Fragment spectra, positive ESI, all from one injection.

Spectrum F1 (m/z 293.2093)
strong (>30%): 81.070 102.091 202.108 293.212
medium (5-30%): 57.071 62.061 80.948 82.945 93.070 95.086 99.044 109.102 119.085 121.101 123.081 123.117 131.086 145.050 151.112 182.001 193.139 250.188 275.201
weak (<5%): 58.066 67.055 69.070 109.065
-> Ion formula C18H29O3+; adduct and structure open. This scan alone may not settle the call. RT = 4.0 min

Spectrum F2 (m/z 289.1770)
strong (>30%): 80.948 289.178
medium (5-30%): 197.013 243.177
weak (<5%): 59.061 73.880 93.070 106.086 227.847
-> Fragments with one fitting formula: 106.086 C4H12NO2+, 93.070 C7H9+, 59.061 C2H7N2+. No formula scored well. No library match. RT = 4.0 min

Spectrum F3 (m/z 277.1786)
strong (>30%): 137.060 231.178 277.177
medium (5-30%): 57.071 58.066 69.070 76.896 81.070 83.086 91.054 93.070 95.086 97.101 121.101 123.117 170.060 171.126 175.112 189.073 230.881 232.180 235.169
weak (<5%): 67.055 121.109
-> Mass differences fit C2H2O to 235.169. Fragments with one fitting formula: 123.117 C9H15+, 121.101 C9H13+, 97.101 C7H13+, 95.086 C7H11+, 93.070 C7H9+, 91.054 C7H7+, 83.086 C6H11+, 81.070 C6H9+, 69.070 C5H9+, 67.055 C5H7+, 58.066 C3H8N+, 57.071 C4H9+. No formula scored well. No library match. RT = 4.0 min

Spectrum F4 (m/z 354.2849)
strong (>30%): 103.076 [C5H11O2+]
medium (5-30%): 59.050 [C3H7O+] 80.948 82.945 95.086 [C7H11+] 167.864 308.900
weak (<5%): 51.918 87.044 [C4H7O2+] 185.034
-> Likely formula C17H36O6 ([M+NH4]+, ion C17H40NO6+). Class: Organooxygen compounds. Estimated probability 0.84. RT = 4.1 min.
Ranked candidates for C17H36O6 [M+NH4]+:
0.15 CCCCCCOCCOCCOCCOCCOCCOC
0.85 something else

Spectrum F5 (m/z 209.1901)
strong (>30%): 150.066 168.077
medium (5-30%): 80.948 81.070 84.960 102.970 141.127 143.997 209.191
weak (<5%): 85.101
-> Ion formula C14H25O+; adduct and structure open. This scan alone may not settle the call. Some main peaks are unassigned, so the spectrum may be mixed. RT = 4.1 min

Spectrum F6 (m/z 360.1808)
strong (>30%): 149.060 [C9H9O2+]
medium (5-30%): 80.948 95.086 [C7H11+] 105.033 [C7H5O+] 106.050 [C3H8NO3+] 107.085 [C8H11+] 113.096 [C7H13O+] 150.063 155.107 [C9H15O2+]
weak (<5%): 81.070 [C6H9+] 83.086 123.943 340.968
-> Ion formula probably C20H26NO5+. Estimated probability 0.53. RT = 4.1 min

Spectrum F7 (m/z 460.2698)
strong (>30%): 119.086 [C9H11+] 135.081 [C9H11O+]
medium (5-30%): 107.086 [C8H11+] 133.065 [C9H9O+]
weak (<5%): 69.034 [C4H5O+] 120.089 129.055 281.138
-> Likely formula C26H34O6 ([M+NH4]+, ion C26H38NO6+). This scan alone may not settle the call. Estimated probability 0.76. RT = 4.1 min

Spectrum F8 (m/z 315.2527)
strong (>30%): 149.060
medium (5-30%): 57.070 [C4H9+] 67.055 [C5H7+] 69.070 [C5H9+] 71.086 [C5H11+] 80.948 81.070 [C6H9+] 85.101 [C6H13+] 88.076 93.070 [C7H9+] 95.086 [C7H11+] 102.091 105.034 [C7H5O+] 106.086 109.101 [C8H13+] 113.096 [C7H13O+] 123.117 [C9H15+] 133.101 [C10H13+] 149.133 [C11H17+] 150.063 182.118 187.133 [C10H19O3+] 200.129 256.190 279.232 [C18H31O2+]
weak (<5%): 83.086 [C6H11+] 105.070 107.085 121.101 [C9H13+]
-> Ion formula C18H35O4+; adduct and structure open. Estimated probability 1.00. RT = 4.1 min

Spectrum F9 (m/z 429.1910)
strong (>30%): 133.065 [C9H9O+]
medium (5-30%): 111.044 [C6H7O2+] 119.086 [C9H11+] 133.101 [C10H13+] 134.068
weak (<5%): 80.948 135.080 279.123 [C15H19O5+]
-> Ion formula probably C24H29O7+. Estimated probability 0.88. RT = 4.1 min

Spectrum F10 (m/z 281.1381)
strong (>30%): 133.065 [C9H9O+]
medium (5-30%): 55.055 [C4H7+] 67.054 [C5H7+] 69.070 [C5H9+] 81.070 [C6H9+] 83.086 [C6H11+] 93.070 [C7H9+] 95.086 [C7H11+] 97.102 [C7H13+] 107.086 [C8H11+] 109.101 [C8H13+] 119.086 [C9H11+] 121.102 [C9H13+] 123.117 [C9H15+] 133.101 [C10H13+] 134.068 135.117 [C10H15+] 245.226 263.237
weak (<5%): 57.071 [C4H9+] 105.070 [C8H9+]
-> Likely formula C15H20O5 ([M+H]+, ion C15H21O5+). Estimated probability 0.84. RT = 4.1 min

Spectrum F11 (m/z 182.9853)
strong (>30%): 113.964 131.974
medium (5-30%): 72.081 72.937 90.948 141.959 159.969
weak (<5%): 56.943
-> Likely inorganic or metal-containing ion. Estimated probability 0.80. RT = 4.1 min

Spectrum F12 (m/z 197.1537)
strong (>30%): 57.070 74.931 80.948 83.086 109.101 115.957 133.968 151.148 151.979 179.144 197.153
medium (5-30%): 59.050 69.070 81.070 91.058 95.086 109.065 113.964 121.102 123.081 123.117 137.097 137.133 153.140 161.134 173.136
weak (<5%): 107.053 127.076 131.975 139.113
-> Likely formula C12H20O2 ([M+H]+, ion C12H21O2+). RT = 4.1 min

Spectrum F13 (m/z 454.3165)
strong (>30%): 100.076 [C5H10NO+] 142.123 [C8H16NO+] 156.139 [C9H18NO+] 354.228 [C19H32NO5+] 454.317 [precursor]
medium (5-30%): 56.050 [C3H6N+] 58.066 [C3H8N+] 81.070 [C6H9+] 138.128 [C9H16N+] 195.138 [C12H19O2+] 281.174 [C16H25O4+] 314.196 [C16H28NO5+]
weak (<5%): 174.149
-> Likely formula C25H43NO6 ([M+H]+, ion C25H44NO6+). Estimated probability 0.77. RT = 4.1 min

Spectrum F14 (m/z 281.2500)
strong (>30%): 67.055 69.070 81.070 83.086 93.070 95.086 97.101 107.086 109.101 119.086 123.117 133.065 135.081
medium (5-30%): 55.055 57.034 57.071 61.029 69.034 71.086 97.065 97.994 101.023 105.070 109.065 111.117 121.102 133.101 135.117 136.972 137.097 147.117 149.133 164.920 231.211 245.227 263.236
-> Fragments with one fitting formula: 149.133 C11H17+, 137.097 C9H13O+, 121.102 C9H13+, 81.070 C6H9+, 71.086 C5H11+, 69.070 C5H9+, 69.034 C4H5O+, 67.055 C5H7+, 61.029 C2H5O2+, 57.071 C4H9+, 57.034 C3H5O+, 55.055 C4H7+. No formula scored well. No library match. RT = 4.2 min

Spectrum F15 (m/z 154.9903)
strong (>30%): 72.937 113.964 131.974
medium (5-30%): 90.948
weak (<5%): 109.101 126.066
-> Likely inorganic or metal-containing ion. Estimated probability 0.80. RT = 4.2 min

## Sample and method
Source given for the study: environmental samples
Mass spectrometer: Q Exactive
Preparation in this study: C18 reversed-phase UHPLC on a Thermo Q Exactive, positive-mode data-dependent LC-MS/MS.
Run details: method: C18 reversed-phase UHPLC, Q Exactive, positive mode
Study: EMP 500 Metabolomics
